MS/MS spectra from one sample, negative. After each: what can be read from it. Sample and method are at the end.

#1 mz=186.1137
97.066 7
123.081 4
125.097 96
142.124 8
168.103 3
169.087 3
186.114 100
Tentatively 9-amino-9-oxononanoic acid, NC(=O)CCCCCCCC(=O)O (C9H17NO3, [M-H]-). Likely class: Fatty Acyls. Estimated probability 0.61. Collision energy 27.5.
Fragment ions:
  m/z 97.066 C6H9O-
  m/z 123.081 C8H11O-
  m/z 125.097 C8H13O-
  m/z 142.124 C8H16NO-
  m/z 186.114 precursor
Possible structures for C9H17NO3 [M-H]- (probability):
  9-amino-9-oxononanoic acid, NC(=O)CCCCCCCC(=O)O (61%)
  8-amino-2-methyl-8-oxooctanoic acid, CC(CCCCCC(N)=O)C(=O)O (4%)
  something else (35%)

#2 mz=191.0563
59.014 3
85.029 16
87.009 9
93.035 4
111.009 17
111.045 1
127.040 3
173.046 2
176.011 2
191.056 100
Likely Quinic acid, O=C(O)C1(O)CC(O)C(O)C(O)C1 (C7H12O6, [M-H]-). Likely class: Organooxygen compounds. Estimated probability 0.82. Collision energy 27.5.
Fragment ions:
  m/z 59.014 C2H3O2- acetate or sugar cross-ring ion
  m/z 85.029 C4H5O2-
  m/z 87.009 C3H3O3-
  m/z 93.035 C6H5O-
  m/z 111.009 C5H3O3-
  m/z 111.045 C6H7O2-
  m/z 127.040 C6H7O3-
  m/z 173.046 C7H9O5-
  m/z 191.056 precursor
Possible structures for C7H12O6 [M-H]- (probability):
  Quinic acid, O=C(O)C1(O)CC(O)C(O)C(O)C1 (82%)
  something else (18%)

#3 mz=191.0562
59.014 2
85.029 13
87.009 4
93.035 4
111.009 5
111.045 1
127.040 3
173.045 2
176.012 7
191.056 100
Likely Quinic acid, O=C(O)C1(O)CC(O)C(O)C(O)C1 (C7H12O6, [M-H]-). Likely class: Organooxygen compounds. Estimated probability 0.80. Collision energy 27.5.
Fragment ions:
  m/z 59.014 C2H3O2- acetate or sugar cross-ring ion
  m/z 85.029 C4H5O2-
  m/z 87.009 C3H3O3-
  m/z 93.035 C6H5O-
  m/z 111.009 C5H3O3-
  m/z 111.045 C6H7O2-
  m/z 127.040 C6H7O3-
  m/z 173.045 C7H9O5-
  m/z 191.056 precursor
Possible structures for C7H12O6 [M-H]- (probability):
  Quinic acid, O=C(O)C1(O)CC(O)C(O)C(O)C1 (80%)
  something else (20%)

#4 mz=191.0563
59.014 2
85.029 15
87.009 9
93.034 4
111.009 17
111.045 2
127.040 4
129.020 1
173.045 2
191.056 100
Likely Quinic acid, O=C(O)C1(O)CC(O)C(O)C(O)C1 (C7H12O6, [M-H]-). Likely class: Organooxygen compounds. Estimated probability 0.82. Collision energy 27.5.
Fragment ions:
  m/z 59.014 C2H3O2- acetate or sugar cross-ring ion
  m/z 85.029 C4H5O2-
  m/z 87.009 C3H3O3-
  m/z 93.034 C6H5O-
  m/z 111.009 C5H3O3-
  m/z 111.045 C6H7O2-
  m/z 127.040 C6H7O3-
  m/z 129.020 C5H5O4-
  m/z 173.045 C7H9O5-
  m/z 191.056 precursor
Possible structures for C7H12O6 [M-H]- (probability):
  Quinic acid, O=C(O)C1(O)CC(O)C(O)C(O)C1 (82%)
  something else (18%)

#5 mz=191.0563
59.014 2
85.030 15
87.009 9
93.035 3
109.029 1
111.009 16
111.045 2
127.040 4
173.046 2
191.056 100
Likely Quinic acid, O=C(O)C1(O)CC(O)C(O)C(O)C1 (C7H12O6, [M-H]-). Estimated probability 0.82. Collision energy 27.5.
Fragment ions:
  m/z 59.014 C2H3O2- acetate or sugar cross-ring ion
  m/z 85.030 C4H5O2-
  m/z 87.009 C3H3O3-
  m/z 93.035 C6H5O-
  m/z 109.029 C6H5O2-
  m/z 111.009 C5H3O3-
  m/z 111.045 C6H7O2-
  m/z 127.040 C6H7O3-
  m/z 173.046 C7H9O5-
  m/z 191.056 precursor
Possible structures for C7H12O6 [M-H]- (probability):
  Quinic acid, O=C(O)C1(O)CC(O)C(O)C(O)C1 (82%)
  something else (18%)

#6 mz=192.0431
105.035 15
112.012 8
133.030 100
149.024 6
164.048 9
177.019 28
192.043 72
Tentative formulas, best first: C6H11NO4P-, score 0.80. If right, neutral C6H12NO4P, [M-H]-. Collision energy 27.5.

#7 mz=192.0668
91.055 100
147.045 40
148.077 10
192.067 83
Likely N-Formyl-phenylalanine, O=CNC(Cc1ccccc1)C(=O)O (C10H11NO3, [M-H]-). Estimated probability 0.79. Collision energy 27.5.
Fragment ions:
  m/z 91.055 C7H7- from *Cc1ccccc1
  m/z 147.045 C9H7O2-
  m/z 148.077 C9H10NO-
  m/z 192.067 precursor
Possible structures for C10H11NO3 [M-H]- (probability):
  N-Formyl-phenylalanine, O=CNC(Cc1ccccc1)C(=O)O (79%)
  something else (21%)

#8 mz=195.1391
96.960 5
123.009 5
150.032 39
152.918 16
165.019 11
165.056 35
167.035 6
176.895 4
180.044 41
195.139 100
Best ion formula, uncertain: C12H19O2-. Collision energy 27.5.

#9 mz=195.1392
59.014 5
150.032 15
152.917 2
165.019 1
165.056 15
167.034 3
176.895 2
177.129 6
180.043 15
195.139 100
Best ion formula, uncertain: C12H19O2-. Collision energy 27.5.

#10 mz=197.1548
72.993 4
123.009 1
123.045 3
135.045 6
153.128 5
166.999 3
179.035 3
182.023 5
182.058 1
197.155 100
The ion is C12H21O2-. Collision energy 27.5.

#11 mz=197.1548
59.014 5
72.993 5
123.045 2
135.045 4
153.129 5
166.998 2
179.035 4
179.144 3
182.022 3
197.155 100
Tentatively the lipid FA 12:1 (C12H22O2, [M-H]-). Collision energy 27.5.

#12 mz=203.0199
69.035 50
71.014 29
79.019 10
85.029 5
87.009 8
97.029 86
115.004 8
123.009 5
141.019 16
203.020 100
Tentatively Daucic acid, O=C(O)C1=CC(O)C(O)C(C(=O)O)O1 (C7H8O7, [M-H]-). Estimated probability 0.62. Collision energy 27.5.
Fragment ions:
  m/z 69.035 C4H5O-
  m/z 71.014 C3H3O2-
  m/z 79.019 C5H3O-
  m/z 85.029 C4H5O2-
  m/z 87.009 C3H3O3-
  m/z 97.029 C5H5O2-
  m/z 115.004 C4H3O4-
  m/z 141.019 C6H5O4-
  m/z 203.020 precursor
Possible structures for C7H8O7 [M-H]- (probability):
  Daucic acid, O=C(O)C1=CC(O)C(O)C(C(=O)O)O1 (62%)
  O=C(O)CC(O)C1OC(=O)C(O)=C1O (4%)
  something else (34%)

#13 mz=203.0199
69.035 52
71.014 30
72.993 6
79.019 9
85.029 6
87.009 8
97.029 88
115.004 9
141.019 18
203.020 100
Tentatively Daucic acid, O=C(O)C1=CC(O)C(O)C(C(=O)O)O1 (C7H8O7, [M-H]-). Estimated probability 0.62. Collision energy 27.5.
Fragment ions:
  m/z 69.035 C4H5O-
  m/z 71.014 C3H3O2-
  m/z 72.993 C2HO3-
  m/z 79.019 C5H3O-
  m/z 85.029 C4H5O2-
  m/z 87.009 C3H3O3-
  m/z 97.029 C5H5O2-
  m/z 115.004 C4H3O4-
  m/z 141.019 C6H5O4-
  m/z 203.020 precursor
Possible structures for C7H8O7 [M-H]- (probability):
  Daucic acid, O=C(O)C1=CC(O)C(O)C(C(=O)O)O1 (62%)
  O=C(O)CC(O)C1OC(=O)C(O)=C1O (4%)
  something else (34%)

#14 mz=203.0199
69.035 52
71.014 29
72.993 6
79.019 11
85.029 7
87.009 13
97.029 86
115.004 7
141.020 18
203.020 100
Tentatively Daucic acid, O=C(O)C1=CC(O)C(O)C(C(=O)O)O1 (C7H8O7, [M-H]-). Estimated probability 0.62. Collision energy 27.5.
Fragment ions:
  m/z 69.035 C4H5O-
  m/z 71.014 C3H3O2-
  m/z 72.993 C2HO3-
  m/z 79.019 C5H3O-
  m/z 85.029 C4H5O2-
  m/z 87.009 C3H3O3-
  m/z 97.029 C5H5O2-
  m/z 115.004 C4H3O4-
  m/z 141.020 C6H5O4-
  m/z 203.020 precursor
Possible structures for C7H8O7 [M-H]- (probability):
  Daucic acid, O=C(O)C1=CC(O)C(O)C(C(=O)O)O1 (62%)
  O=C(O)CC(O)C1OC(=O)C(O)=C1O (4%)
  something else (34%)

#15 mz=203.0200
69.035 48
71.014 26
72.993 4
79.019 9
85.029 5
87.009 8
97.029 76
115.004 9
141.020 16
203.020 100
Tentatively Daucic acid, O=C(O)C1=CC(O)C(O)C(C(=O)O)O1 (C7H8O7, [M-H]-). Estimated probability 0.62. Collision energy 27.5.
Fragment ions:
  m/z 69.035 C4H5O-
  m/z 71.014 C3H3O2-
  m/z 72.993 C2HO3-
  m/z 79.019 C5H3O-
  m/z 85.029 C4H5O2-
  m/z 87.009 C3H3O3-
  m/z 97.029 C5H5O2-
  m/z 115.004 C4H3O4-
  m/z 141.020 C6H5O4-
  m/z 203.020 precursor
Possible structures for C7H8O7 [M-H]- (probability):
  Daucic acid, O=C(O)C1=CC(O)C(O)C(C(=O)O)O1 (62%)
  O=C(O)CC(O)C1OC(=O)C(O)=C1O (4%)
  something else (34%)

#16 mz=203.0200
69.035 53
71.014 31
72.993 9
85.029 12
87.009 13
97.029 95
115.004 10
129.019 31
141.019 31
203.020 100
Tentatively Daucic acid, O=C(O)C1=CC(O)C(O)C(C(=O)O)O1 (C7H8O7, [M-H]-). Estimated probability 0.62. Collision energy 27.5.
Fragment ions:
  m/z 69.035 C4H5O-
  m/z 71.014 C3H3O2-
  m/z 72.993 C2HO3-
  m/z 85.029 C4H5O2-
  m/z 87.009 C3H3O3-
  m/z 97.029 C5H5O2-
  m/z 115.004 C4H3O4-
  m/z 129.019 C5H5O4-
  m/z 141.019 C6H5O4-
  m/z 203.020 precursor
Possible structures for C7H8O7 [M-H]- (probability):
  Daucic acid, O=C(O)C1=CC(O)C(O)C(C(=O)O)O1 (62%)
  O=C(O)CC(O)C1OC(=O)C(O)=C1O (4%)
  something else (34%)

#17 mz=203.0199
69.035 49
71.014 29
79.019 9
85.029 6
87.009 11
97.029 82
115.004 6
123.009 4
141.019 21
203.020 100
Tentatively Daucic acid, O=C(O)C1=CC(O)C(O)C(C(=O)O)O1 (C7H8O7, [M-H]-). Estimated probability 0.62. Collision energy 27.5.
Fragment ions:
  m/z 69.035 C4H5O-
  m/z 71.014 C3H3O2-
  m/z 79.019 C5H3O-
  m/z 85.029 C4H5O2-
  m/z 87.009 C3H3O3-
  m/z 97.029 C5H5O2-
  m/z 115.004 C4H3O4-
  m/z 141.019 C6H5O4-
  m/z 203.020 precursor
Possible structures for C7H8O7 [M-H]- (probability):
  Daucic acid, O=C(O)C1=CC(O)C(O)C(C(=O)O)O1 (62%)
  O=C(O)CC(O)C1OC(=O)C(O)=C1O (4%)
  something else (34%)

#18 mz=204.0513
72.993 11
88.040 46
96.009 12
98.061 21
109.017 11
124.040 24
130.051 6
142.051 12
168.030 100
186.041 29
Tentatively 4-[[(1S)-1-carboxyethyl]amino]-3-hydroxy-4-oxobutanoic acid, CC(NC(=O)C(O)CC(=O)O)C(=O)O (C7H11NO6, [M-H]-). Likely class: Carboxylic acids and derivatives. Estimated probability 0.59. Collision energy 27.5.
Fragment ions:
  m/z 72.993 C2HO3-
  m/z 88.040 C3H6NO2-
  m/z 96.009 C4H2NO2-
  m/z 98.061 C5H8NO-
  m/z 109.017 C5H3NO2-•
  m/z 124.040 C6H6NO2-
  m/z 130.051 C5H8NO3-
  m/z 142.051 C6H8NO3-
  m/z 168.030 C7H6NO4-
  m/z 186.041 C7H8NO5-
Possible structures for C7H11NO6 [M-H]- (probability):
  4-[[(1S)-1-carboxyethyl]amino]-3-hydroxy-4-oxobutanoic acid, CC(NC(=O)C(O)CC(=O)O)C(=O)O (59%)
  4-(1-carboxyethylamino)-2-hydroxy-4-oxobutanoic acid, CC(NC(=O)CC(O)C(=O)O)C(=O)O (3%)
  something else (38%)

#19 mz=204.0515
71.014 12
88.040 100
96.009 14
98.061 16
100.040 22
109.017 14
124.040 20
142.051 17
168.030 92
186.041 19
Tentatively 4-[[(1S)-1-carboxyethyl]amino]-3-hydroxy-4-oxobutanoic acid, CC(NC(=O)C(O)CC(=O)O)C(=O)O (C7H11NO6, [M-H]-). Likely class: Carboxylic acids and derivatives. Estimated probability 0.60. Collision energy 27.5.
Fragment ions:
  m/z 71.014 C3H3O2-
  m/z 88.040 C3H6NO2-
  m/z 96.009 C4H2NO2-
  m/z 98.061 C5H8NO-
  m/z 100.040 C4H6NO2-
  m/z 109.017 C5H3NO2-•
  m/z 124.040 C6H6NO2-
  m/z 142.051 C6H8NO3-
  m/z 168.030 C7H6NO4-
  m/z 186.041 C7H8NO5-
Possible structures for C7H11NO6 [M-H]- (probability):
  4-[[(1S)-1-carboxyethyl]amino]-3-hydroxy-4-oxobutanoic acid, CC(NC(=O)C(O)CC(=O)O)C(=O)O (60%)
  4-(1-carboxyethylamino)-2-hydroxy-4-oxobutanoic acid, CC(NC(=O)CC(O)C(=O)O)C(=O)O (3%)
  something else (37%)

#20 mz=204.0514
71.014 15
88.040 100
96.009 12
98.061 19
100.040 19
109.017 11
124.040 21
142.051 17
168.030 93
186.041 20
Tentatively 4-[[(1S)-1-carboxyethyl]amino]-3-hydroxy-4-oxobutanoic acid, CC(NC(=O)C(O)CC(=O)O)C(=O)O (C7H11NO6, [M-H]-). Estimated probability 0.60. Collision energy 27.5.
Fragment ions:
  m/z 71.014 C3H3O2-
  m/z 88.040 C3H6NO2-
  m/z 96.009 C4H2NO2-
  m/z 98.061 C5H8NO-
  m/z 100.040 C4H6NO2-
  m/z 109.017 C5H3NO2-•
  m/z 124.040 C6H6NO2-
  m/z 142.051 C6H8NO3-
  m/z 168.030 C7H6NO4-
  m/z 186.041 C7H8NO5-
Possible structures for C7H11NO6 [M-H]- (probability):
  4-[[(1S)-1-carboxyethyl]amino]-3-hydroxy-4-oxobutanoic acid, CC(NC(=O)C(O)CC(=O)O)C(=O)O (60%)
  4-(1-carboxyethylamino)-2-hydroxy-4-oxobutanoic acid, CC(NC(=O)CC(O)C(=O)O)C(=O)O (3%)
  something else (37%)

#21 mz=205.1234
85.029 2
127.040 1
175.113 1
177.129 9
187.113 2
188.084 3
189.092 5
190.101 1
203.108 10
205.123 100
The ion is C13H17O2-. Estimated probability 1.00. Collision energy 27.5.
Fragment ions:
  m/z 85.029 C4H5O2-
  m/z 175.113 C12H15O-
  m/z 177.129 C12H17O-
  m/z 187.113 C13H15O-
  m/z 189.092 C12H13O2-
  m/z 205.123 precursor

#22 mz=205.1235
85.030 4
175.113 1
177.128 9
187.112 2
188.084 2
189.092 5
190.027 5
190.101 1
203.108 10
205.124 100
The ion is C13H17O2-. Estimated probability 1.00. Collision energy 27.5.
Fragment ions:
  m/z 85.030 C4H5O2-
  m/z 175.113 C12H15O-
  m/z 177.128 C12H17O-
  m/z 187.112 C13H15O-
  m/z 189.092 C12H13O2-
  m/z 205.124 precursor

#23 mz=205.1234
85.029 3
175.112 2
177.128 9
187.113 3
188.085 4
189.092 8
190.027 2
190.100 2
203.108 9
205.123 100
The ion is C13H17O2-. Estimated probability 1.00. Collision energy 27.5.
Fragment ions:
  m/z 85.029 C4H5O2-
  m/z 177.128 C12H17O-
  m/z 187.113 C13H15O-
  m/z 189.092 C12H13O2-
  m/z 190.100 C12H14O2-•
  m/z 205.123 precursor

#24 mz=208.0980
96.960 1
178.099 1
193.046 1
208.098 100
Likely formula C11H15NO3 ([M-H]-, ion C11H14NO3-). Collision energy 27.5.

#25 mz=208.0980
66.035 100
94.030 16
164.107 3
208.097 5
Likely formula C11H15NO3 ([M-H]-, ion C11H14NO3-). Estimated probability 0.75. Collision energy 27.5.
Fragment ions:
  m/z 66.035 C4H4N-
  m/z 94.030 C5H4NO-
  m/z 208.097 precursor

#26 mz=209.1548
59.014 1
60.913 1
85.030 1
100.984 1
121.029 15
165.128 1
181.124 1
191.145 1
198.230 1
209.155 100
The ion is C13H21O2-. Collision energy 27.5.

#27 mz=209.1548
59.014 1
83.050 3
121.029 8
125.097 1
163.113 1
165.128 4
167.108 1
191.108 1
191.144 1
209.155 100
The ion is C13H21O2-. Estimated probability 1.00. Collision energy 27.5.
Fragment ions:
  m/z 59.014 C2H3O2-
  m/z 83.050 C5H7O-
  m/z 125.097 C8H13O-
  m/z 163.113 C11H15O-
  m/z 165.128 C11H17O-
  m/z 167.108 C10H15O2-
  m/z 191.144 C13H19O-
  m/z 209.155 precursor

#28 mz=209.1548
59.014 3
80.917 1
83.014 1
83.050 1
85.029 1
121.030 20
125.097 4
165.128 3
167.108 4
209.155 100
The ion is C13H21O2-. Collision energy 27.5.

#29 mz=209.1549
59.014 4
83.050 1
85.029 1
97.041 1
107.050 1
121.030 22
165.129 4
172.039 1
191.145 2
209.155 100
The ion is C13H21O2-. Collision energy 27.5.

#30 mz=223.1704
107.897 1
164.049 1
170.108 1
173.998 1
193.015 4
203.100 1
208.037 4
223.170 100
Best ion formula, uncertain: C14H23O2-. Collision energy 27.5.

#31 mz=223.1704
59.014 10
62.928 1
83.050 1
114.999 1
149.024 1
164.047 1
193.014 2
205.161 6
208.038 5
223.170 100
Tentatively the lipid FA 14:2 (C14H24O2, [M-H]-). Estimated probability 0.55. Collision energy 27.5.
Fragment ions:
  m/z 59.014 C2H3O2-
  m/z 83.050 C5H7O-
  m/z 205.161 C14H21O-
  m/z 223.170 precursor

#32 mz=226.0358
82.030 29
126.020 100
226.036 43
Likely formula C9H9NO6 ([M-H]-, ion C9H8NO6-). Estimated probability 0.88. Collision energy 27.5.
Fragment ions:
  m/z 82.030 C4H4NO-
  m/z 126.020 C5H4NO3-
  m/z 226.036 precursor
Possible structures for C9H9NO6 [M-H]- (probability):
  CC(C(=O)O)C(=O)OCN1C(=O)C=CC1=O (28%)
  4-[(2,5-dioxopyrrol-1-yl)methoxy]-4-oxobutanoic acid, O=C(O)CCC(=O)OCN1C(=O)C=CC1=O (5%)
  something else (67%)

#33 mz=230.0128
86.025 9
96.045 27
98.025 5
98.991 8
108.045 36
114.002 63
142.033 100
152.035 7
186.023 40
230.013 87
Tentatively O=C(O)C1CSC2(C(=O)O)CCC(=O)N12 (C8H9NO5S, [M-H]-). Likely class: Carboxylic acids and derivatives. Estimated probability 0.54. Collision energy 27.5.
Fragment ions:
  m/z 86.025 C3H4NO2-
  m/z 96.045 C5H6NO-
  m/z 98.025 C4H4NO2-
  m/z 98.991 C4H3OS-
  m/z 108.045 C6H6NO-
  m/z 114.002 C4H4NOS-
  m/z 142.033 C6H8NOS-
  m/z 152.035 C7H6NO3-
  m/z 186.023 C7H8NO3S-
  m/z 230.013 precursor
Possible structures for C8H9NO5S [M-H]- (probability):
  O=C(O)C1CSC2(C(=O)O)CCC(=O)N12 (54%)
  something else (46%)

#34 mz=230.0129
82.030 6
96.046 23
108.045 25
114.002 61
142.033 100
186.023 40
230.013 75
Tentatively O=C(O)C1CSC2(C(=O)O)CCC(=O)N12 (C8H9NO5S, [M-H]-). Estimated probability 0.54. Collision energy 27.5.
Fragment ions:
  m/z 82.030 C4H4NO-
  m/z 96.046 C5H6NO-
  m/z 108.045 C6H6NO-
  m/z 114.002 C4H4NOS-
  m/z 142.033 C6H8NOS-
  m/z 186.023 C7H8NO3S-
  m/z 230.013 precursor
Possible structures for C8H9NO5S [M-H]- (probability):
  O=C(O)C1CSC2(C(=O)O)CCC(=O)N12 (54%)
  something else (46%)

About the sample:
Study organism: Coptis chinensis
MS platform: Q Exactive
Study: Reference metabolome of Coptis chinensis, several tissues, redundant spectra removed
